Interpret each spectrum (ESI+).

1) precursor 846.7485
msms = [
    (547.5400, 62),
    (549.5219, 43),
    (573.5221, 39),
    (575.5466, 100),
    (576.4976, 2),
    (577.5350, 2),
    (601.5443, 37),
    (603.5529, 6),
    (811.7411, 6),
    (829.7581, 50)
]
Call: Best ion formula, uncertain: C53H100NO6+. RT 68.9 min.

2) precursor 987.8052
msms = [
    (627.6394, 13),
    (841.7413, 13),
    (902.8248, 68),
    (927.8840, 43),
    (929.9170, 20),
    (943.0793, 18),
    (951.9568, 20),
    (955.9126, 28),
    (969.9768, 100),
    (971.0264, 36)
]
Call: Best ion formula, uncertain: C63H107N2O6+. This ion alone may not settle the call. RT 68.6 min.

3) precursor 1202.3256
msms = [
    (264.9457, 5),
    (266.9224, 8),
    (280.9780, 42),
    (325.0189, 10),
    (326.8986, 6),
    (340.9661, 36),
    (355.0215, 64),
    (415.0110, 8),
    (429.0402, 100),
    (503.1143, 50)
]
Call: Likely siloxane background ion. This scan alone may not settle the call. Estimated probability 0.93. RT 68.9 min.

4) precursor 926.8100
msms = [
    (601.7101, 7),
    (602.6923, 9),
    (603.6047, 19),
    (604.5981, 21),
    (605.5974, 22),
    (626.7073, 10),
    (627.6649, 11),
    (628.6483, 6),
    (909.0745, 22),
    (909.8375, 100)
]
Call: Best ion formula, uncertain: C59H108NO6+. RT 69.1 min.

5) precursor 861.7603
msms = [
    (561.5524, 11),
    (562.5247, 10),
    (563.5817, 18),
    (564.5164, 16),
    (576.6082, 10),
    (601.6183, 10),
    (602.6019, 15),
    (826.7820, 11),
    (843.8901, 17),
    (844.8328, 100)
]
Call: Best ion formula, uncertain: C53H101N2O6+. This ion alone may not settle the call. RT 68.8 min.

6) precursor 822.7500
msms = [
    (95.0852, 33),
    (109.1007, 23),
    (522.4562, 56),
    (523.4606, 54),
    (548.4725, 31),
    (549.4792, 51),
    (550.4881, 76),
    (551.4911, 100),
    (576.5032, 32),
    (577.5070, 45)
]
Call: Ion formula C51H100NO6+; adduct and structure open. This scan alone may not settle the call. RT 68.7 min.

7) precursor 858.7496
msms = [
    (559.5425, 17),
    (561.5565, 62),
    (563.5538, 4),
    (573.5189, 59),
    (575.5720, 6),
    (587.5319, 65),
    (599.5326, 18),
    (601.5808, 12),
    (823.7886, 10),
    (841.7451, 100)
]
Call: Best ion formula, uncertain: C54H100NO6+. Estimated probability 0.82. RT 68.6 min.
Annotated peaks: 841.7451: C54H99NO5+•; 575.5720: C39H75O2+; 561.5565: C38H73O2+; 559.5425: C38H71O2+

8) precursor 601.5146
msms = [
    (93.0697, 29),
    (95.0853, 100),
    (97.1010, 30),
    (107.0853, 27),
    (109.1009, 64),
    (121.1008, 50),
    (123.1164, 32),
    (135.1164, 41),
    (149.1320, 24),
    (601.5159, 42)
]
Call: Best ion formula, uncertain: C39H69O4+. Estimated probability 0.85. RT 69.1 min.
Annotated peaks: 601.5159: C39H69O4+ precursor; 149.1320: C11H17+; 135.1164: C10H15+; 123.1164: C9H15+; 121.1008: C9H13+; 109.1009: C8H13+; 107.0853: C8H11+; 97.1010: C7H13+; 95.0853: C7H11+; 93.0697: C7H9+

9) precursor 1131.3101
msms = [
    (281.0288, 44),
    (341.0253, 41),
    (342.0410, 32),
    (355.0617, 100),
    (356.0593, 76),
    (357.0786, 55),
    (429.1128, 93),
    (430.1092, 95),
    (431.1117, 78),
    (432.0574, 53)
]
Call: Best ion formula, uncertain: C50H60NaO28+. Estimated probability 0.53. RT 68.3 min.
Annotated peaks: 431.1117: C25H19O7+; 430.1092: C18H22O12+•; 429.1128: C20H22NaO9+; 357.0786: C13H18NaO10+; 355.0617: C13H16NaO10+; 342.0410: C10H14O13+•; 341.0253: C15H10NaO8+; 281.0288: C12H9O8+

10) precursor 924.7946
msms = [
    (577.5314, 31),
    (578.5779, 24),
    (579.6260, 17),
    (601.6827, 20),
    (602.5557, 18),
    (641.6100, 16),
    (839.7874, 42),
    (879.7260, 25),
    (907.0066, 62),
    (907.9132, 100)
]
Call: Best ion formula, uncertain: C59H106NO6+. RT 68.4 min.

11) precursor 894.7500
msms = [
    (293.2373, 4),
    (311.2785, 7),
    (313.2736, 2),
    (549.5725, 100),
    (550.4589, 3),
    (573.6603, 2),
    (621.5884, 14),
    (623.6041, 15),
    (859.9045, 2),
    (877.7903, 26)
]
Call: Best ion formula, uncertain: C57H100NO6+. RT 68.5 min.

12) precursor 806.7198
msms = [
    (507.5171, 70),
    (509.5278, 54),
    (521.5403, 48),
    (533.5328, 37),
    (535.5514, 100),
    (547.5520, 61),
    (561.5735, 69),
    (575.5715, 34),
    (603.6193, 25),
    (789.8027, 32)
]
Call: Ion formula C50H96NO6+; adduct and structure open. This scan alone may not settle the call. RT 68.3 min.

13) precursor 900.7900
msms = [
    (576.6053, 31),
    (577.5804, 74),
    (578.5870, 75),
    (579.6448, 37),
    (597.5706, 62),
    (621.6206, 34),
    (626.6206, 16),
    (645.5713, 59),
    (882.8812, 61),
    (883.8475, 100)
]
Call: Best ion formula, uncertain: C57H104NO6+. What was isolated is the M+2 isotope of that ion. RT 69.0 min.

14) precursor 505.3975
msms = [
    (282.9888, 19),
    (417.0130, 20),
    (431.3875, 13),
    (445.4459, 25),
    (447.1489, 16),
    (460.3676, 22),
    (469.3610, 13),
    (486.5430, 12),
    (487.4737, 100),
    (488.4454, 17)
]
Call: Best ion formula, uncertain: C30H53N2O4+. This scan alone may not settle the call. Some main peaks are unassigned, so the spectrum may be mixed. RT 68.3 min.

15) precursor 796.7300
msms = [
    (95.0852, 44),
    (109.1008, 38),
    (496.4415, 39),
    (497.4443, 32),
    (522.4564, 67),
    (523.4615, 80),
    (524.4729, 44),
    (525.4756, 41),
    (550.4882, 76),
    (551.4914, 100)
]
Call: Small ions: 109.1008 C8H13+, 95.0852 C7H11+. RT 68.7 min.

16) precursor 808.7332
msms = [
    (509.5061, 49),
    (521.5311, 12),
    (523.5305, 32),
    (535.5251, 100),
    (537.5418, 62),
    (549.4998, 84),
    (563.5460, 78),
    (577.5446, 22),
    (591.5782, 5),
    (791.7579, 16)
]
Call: Best ion formula, uncertain: C50H98NO6+. This scan alone may not settle the call. RT 69.2 min.

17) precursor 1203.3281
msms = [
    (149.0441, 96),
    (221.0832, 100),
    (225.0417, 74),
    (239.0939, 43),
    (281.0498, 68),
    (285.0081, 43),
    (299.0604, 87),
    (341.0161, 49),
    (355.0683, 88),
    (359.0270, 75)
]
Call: Small ions: 149.0441 C5H9O5+. RT 68.9 min.

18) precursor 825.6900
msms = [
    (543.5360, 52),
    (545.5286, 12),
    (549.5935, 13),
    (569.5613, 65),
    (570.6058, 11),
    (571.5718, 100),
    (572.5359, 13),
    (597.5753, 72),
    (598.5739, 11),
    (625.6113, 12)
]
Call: Ion formula C51H94NaO6+; adduct and structure open. This scan alone may not settle the call. RT 68.8 min.

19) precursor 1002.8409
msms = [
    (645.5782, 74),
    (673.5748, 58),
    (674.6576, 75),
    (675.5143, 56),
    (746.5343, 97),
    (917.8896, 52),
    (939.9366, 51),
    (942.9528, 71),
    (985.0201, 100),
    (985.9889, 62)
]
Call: Best ion formula, uncertain: C65H112NO6+. RT 68.6 min.

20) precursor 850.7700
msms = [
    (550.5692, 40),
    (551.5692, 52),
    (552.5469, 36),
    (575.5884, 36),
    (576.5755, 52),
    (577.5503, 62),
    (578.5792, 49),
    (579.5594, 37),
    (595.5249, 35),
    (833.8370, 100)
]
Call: Best ion formula, uncertain: C53H102NO6+. What was isolated is the M+2 isotope of that ion. RT 69.1 min.

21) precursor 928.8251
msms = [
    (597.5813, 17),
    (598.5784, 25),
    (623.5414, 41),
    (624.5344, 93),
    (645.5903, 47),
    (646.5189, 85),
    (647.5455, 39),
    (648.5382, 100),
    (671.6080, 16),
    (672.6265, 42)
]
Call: Best ion formula, uncertain: C59H110NO6+. This scan alone may not settle the call. RT 69.0 min.

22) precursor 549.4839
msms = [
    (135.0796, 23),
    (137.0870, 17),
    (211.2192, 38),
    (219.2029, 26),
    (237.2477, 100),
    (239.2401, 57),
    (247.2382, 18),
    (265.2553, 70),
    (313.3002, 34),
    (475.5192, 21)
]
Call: Ion formula C35H65O4+; adduct and structure open. This scan alone may not settle the call. RT 68.8 min.

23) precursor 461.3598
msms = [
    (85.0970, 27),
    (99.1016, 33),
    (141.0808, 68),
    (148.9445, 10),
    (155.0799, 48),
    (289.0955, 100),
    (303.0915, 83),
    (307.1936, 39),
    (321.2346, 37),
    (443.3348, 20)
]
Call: Ion formula C29H49O4+; adduct and structure open. This scan alone may not settle the call. Some main peaks are unassigned, so the spectrum may be mixed. RT 68.6 min.

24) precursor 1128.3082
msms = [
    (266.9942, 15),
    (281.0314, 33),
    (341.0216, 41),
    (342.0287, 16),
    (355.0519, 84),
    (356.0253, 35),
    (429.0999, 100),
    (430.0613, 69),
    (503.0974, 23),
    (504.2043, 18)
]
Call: Likely siloxane background ion. This scan alone may not settle the call. Estimated probability 0.93. RT 68.2 min.

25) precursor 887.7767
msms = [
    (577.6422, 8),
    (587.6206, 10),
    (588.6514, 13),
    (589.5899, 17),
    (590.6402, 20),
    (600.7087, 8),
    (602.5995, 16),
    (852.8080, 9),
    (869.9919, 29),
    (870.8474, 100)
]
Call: Ion formula C55H103N2O6+; adduct and structure open. This ion alone may not settle the call. RT 68.9 min.

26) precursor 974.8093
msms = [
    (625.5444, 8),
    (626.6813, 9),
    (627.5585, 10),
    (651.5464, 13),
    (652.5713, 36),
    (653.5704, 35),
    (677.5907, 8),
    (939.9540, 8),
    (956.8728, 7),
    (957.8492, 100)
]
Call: Best ion formula, uncertain: C63H108NO6+. Some main peaks are unassigned, so the spectrum may be mixed. RT 68.6 min.

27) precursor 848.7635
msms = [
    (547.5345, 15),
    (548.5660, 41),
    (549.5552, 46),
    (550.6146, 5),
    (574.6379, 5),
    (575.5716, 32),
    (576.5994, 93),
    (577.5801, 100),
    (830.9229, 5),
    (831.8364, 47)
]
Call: Best ion formula, uncertain: C53H102NO6+. This scan alone may not settle the call. RT 68.8 min.

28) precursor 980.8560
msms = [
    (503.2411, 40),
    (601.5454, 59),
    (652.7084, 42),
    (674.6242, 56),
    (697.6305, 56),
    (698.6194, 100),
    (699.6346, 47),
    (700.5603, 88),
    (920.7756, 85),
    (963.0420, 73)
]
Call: Best ion formula, uncertain: C63H114NO6+. Estimated probability 0.80. RT 69.2 min.
Annotated peaks: 920.7756: C60H104O6+•; 700.5603: C44H76O6+•; 698.6194: C46H82O4+•; 697.6305: C43H85O6+; 674.6242: C40H84NO6+

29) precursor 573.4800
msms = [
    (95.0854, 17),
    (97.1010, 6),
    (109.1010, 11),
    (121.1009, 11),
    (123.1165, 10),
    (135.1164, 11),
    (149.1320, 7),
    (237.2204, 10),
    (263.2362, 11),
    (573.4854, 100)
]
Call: Small ions: 149.1320 C11H17+, 135.1164 C10H15+, 123.1165 C9H15+, 121.1009 C9H13+, 109.1010 C8H13+, 97.1010 C7H13+, 95.0854 C7H11+. RT 69.1 min.

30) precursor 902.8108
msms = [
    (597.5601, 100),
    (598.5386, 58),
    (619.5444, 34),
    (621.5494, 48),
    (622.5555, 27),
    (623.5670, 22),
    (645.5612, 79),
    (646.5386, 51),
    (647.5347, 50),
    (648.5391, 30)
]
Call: Ion formula C57H108NO6+; adduct and structure open. RT 68.8 min.

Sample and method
Sample origin: Mus musculus
Acquired on: LTQ Orbitrap Velos
Preparation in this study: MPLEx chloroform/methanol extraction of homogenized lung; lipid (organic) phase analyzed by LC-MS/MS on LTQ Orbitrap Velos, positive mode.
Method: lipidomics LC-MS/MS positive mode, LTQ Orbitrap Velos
Time: 4 days
Material: lung
Data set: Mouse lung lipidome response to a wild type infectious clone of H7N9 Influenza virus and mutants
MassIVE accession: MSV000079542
